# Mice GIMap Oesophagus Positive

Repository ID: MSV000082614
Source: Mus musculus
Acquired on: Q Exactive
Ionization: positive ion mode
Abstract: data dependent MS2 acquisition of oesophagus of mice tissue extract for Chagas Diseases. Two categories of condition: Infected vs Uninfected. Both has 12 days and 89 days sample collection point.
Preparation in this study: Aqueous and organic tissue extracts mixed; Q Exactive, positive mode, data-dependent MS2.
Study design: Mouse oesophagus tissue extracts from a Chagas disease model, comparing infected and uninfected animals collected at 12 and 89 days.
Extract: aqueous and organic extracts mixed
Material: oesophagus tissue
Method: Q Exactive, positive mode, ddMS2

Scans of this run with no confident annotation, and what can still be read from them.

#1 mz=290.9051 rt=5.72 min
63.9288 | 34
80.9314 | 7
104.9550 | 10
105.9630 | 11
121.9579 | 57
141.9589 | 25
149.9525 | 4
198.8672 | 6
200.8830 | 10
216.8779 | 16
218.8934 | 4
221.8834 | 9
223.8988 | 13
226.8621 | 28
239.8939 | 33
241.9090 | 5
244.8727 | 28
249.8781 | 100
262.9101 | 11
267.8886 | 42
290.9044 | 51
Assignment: Reads as inorganic or metal-containing ion. Estimated probability 0.80.

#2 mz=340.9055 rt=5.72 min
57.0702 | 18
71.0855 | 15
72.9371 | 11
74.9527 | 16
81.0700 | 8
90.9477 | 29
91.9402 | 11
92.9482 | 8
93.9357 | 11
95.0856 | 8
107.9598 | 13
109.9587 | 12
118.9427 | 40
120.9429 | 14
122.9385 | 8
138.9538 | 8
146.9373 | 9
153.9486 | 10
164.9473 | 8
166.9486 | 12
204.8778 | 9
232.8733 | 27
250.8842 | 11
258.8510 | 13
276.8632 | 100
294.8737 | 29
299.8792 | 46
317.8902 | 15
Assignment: Reads as inorganic or metal-containing ion. Estimated probability 0.80.

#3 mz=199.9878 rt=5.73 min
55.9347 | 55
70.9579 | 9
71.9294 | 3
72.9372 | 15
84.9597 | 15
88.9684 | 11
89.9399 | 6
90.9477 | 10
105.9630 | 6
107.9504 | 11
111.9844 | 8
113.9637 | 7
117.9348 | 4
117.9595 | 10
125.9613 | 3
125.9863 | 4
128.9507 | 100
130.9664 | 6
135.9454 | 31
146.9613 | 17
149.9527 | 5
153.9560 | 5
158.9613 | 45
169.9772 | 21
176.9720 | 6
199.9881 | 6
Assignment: Reads as inorganic or metal-containing ion. Estimated probability 0.80.

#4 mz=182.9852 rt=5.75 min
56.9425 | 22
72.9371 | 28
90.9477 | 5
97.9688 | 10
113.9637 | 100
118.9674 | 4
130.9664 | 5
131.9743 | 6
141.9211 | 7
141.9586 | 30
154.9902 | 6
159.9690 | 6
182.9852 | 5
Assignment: Reads as inorganic or metal-containing ion. Estimated probability 0.80.

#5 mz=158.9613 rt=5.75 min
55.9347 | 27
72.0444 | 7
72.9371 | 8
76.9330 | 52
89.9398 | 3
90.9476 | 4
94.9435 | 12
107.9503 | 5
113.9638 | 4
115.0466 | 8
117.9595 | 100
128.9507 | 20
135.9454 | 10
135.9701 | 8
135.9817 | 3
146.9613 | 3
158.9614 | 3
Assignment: Reads as inorganic or metal-containing ion. Estimated probability 0.80.

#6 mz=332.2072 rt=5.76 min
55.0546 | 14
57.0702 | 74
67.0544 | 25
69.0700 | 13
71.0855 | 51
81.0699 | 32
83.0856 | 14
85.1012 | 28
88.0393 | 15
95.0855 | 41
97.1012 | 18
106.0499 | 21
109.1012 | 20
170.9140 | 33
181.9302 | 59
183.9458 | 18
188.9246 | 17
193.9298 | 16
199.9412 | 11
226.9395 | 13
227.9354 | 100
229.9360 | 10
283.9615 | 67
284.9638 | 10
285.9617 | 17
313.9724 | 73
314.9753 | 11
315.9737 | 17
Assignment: Fragments with one fitting formula: 109.1012 C8H13+, 106.0499 C3H8NO3+, 97.1012 C7H13+, 95.0855 C7H11+, 88.0393 C3H6NO2+, 85.1012 C6H13+, 83.0856 C6H11+, 81.0699 C6H9+, 71.0855 C5H11+, 69.0700 C5H9+, 67.0544 C5H7+, 57.0702 C4H9+, 55.0546 C4H7+. No formula scored well. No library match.

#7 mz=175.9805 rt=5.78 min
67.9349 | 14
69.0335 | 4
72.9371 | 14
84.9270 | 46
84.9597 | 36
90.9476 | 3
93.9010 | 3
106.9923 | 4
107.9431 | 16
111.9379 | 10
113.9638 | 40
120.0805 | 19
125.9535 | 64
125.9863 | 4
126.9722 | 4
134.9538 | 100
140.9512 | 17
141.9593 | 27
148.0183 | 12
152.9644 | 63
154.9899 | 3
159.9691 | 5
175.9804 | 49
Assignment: Reads as inorganic or metal-containing ion. Estimated probability 0.80.

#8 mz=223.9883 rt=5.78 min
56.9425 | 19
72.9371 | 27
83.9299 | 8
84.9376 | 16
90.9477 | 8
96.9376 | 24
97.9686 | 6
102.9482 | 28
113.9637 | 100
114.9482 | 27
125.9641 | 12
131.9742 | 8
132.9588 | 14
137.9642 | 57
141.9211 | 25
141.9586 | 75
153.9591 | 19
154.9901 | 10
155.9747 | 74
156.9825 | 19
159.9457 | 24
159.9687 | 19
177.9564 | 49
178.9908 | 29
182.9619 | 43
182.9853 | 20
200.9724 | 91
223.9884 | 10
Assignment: Reads as inorganic or metal-containing ion. Estimated probability 0.80.

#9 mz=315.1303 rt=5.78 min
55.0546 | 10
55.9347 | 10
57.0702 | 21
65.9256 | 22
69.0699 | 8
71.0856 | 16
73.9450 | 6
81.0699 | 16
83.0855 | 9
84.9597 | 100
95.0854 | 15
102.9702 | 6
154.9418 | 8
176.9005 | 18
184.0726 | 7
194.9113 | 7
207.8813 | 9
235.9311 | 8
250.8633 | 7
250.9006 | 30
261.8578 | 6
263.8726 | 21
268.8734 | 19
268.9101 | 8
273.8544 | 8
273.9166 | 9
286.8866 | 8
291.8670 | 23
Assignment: Fragments with one fitting formula: 95.0854 C7H11+, 83.0855 C6H11+, 81.0699 C6H9+, 71.0856 C5H11+, 69.0699 C5H9+, 57.0702 C4H9+, 55.0546 C4H7+. No formula scored well. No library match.

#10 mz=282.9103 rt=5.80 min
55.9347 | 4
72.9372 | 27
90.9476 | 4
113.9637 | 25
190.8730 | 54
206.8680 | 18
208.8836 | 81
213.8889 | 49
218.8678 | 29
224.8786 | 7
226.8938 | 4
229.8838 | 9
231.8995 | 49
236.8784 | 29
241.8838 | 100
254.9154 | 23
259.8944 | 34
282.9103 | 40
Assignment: Reads as inorganic or metal-containing ion. Estimated probability 0.80.

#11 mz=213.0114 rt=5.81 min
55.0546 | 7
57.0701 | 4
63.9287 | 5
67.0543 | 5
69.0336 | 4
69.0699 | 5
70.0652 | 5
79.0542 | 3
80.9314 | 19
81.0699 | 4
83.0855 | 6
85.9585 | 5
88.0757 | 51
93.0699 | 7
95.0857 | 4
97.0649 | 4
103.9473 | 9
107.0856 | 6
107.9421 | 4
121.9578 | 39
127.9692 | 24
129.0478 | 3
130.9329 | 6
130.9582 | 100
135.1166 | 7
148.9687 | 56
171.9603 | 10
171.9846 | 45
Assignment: No formula scored well. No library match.

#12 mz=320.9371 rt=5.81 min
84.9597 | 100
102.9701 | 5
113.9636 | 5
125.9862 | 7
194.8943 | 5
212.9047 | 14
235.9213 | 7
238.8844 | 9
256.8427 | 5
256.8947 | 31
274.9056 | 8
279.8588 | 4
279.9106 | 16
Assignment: Reads as inorganic or metal-containing ion. Estimated probability 0.80.

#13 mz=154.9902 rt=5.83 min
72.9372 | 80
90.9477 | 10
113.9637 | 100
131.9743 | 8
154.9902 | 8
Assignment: Reads as inorganic or metal-containing ion. Estimated probability 0.80.

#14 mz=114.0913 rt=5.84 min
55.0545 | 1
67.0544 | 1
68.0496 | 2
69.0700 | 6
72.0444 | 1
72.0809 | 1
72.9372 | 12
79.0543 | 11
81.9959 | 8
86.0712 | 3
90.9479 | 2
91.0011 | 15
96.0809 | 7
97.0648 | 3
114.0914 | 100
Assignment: Ion formula C6H12NO+; adduct and structure open.

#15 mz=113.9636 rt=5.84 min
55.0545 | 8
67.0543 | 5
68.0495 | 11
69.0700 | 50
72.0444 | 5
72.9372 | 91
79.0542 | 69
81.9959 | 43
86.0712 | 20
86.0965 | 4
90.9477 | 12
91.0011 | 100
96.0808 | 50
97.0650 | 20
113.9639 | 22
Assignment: Probably not a sample metabolite as such: iron adduct ion, FeC2H4NO+. A better scan would help confirm this. Estimated probability 0.95.

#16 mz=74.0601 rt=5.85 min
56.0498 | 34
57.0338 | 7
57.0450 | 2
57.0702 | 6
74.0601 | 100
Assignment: C3H8NO+; most likely C3H7NO as [M+H]+. No structure assigned. Estimated probability 0.92.
Peaks: 56.0498: C3H6N+; 57.0338: C3H5O+; 74.0601: C3H8NO+ precursor
Candidates for C3H7NO [M+H]+, with the chance of each: Aminoacetone, CC(=O)CN: 0.45; not listed: 0.55

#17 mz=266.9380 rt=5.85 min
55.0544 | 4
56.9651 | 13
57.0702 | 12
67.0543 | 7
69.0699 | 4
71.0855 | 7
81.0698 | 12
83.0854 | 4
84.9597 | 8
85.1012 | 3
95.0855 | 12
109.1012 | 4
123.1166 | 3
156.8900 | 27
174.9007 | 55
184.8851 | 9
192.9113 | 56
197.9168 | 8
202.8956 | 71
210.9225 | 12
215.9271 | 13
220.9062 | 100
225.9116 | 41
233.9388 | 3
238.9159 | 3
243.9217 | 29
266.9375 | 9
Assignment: Reads as inorganic or metal-containing ion. Estimated probability 0.80.

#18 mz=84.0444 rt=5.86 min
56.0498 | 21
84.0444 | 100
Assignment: C4H6NO+; most likely C4H5NO as [M+H]+. No structure assigned. A better scan would help confirm this. Estimated probability 0.75.
Peaks: 56.0498: C3H6N+; 84.0444: C4H6NO+ precursor

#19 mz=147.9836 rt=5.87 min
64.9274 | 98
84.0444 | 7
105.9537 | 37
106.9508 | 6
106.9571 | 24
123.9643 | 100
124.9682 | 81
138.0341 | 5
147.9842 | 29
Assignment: Reads as inorganic or metal-containing ion. Estimated probability 0.80.
